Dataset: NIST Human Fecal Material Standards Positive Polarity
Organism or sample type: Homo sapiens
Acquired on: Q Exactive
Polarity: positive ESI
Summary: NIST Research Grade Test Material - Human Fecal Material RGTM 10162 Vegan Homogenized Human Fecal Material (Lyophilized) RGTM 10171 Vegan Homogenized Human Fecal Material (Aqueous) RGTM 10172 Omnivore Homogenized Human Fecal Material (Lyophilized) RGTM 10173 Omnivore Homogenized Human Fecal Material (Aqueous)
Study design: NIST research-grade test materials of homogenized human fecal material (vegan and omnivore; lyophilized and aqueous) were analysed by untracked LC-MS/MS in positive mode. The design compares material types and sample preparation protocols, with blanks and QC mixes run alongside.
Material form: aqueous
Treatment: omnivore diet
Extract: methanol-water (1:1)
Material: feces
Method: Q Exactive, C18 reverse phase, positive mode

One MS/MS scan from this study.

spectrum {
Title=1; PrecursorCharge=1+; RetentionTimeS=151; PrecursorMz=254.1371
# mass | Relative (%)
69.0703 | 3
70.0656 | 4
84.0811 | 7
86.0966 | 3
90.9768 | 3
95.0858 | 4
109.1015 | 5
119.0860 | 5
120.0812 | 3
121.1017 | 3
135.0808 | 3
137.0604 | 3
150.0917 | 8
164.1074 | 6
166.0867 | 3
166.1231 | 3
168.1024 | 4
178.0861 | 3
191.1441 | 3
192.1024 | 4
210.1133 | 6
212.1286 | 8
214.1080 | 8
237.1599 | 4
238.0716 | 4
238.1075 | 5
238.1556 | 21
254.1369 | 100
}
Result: Ion C11H21NNaO4+, likely [M+Na]+ of C11H21NO4; structure open. Another ion of the same compound would help confirm this. Confidence 0.91.
Annotated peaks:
69.0703 C5H9+
70.0656 C4H8N+
84.0811 C5H10N+
86.0966 C5H12N+
95.0858 C7H11+
109.1015 C8H13+
119.0860 C9H11+
120.0812 C8H10N+
121.1017 C9H13+
135.0808 C9H11O+
137.0604 C8H9O2+
150.0917 C9H12NO+
164.1074 C10H14NO+ (loss of CH7NaO3)
166.0867 C9H12NO2+ (loss of C2H9NaO2)
166.1231 C10H16NO+ (loss of CH5NaO3)
168.1024 C9H14NO2+ (loss of C2H7NaO2)
212.1286 C11H18NO3+ (loss of H3NaO)
254.1369 C11H21NNaO4+ precursor
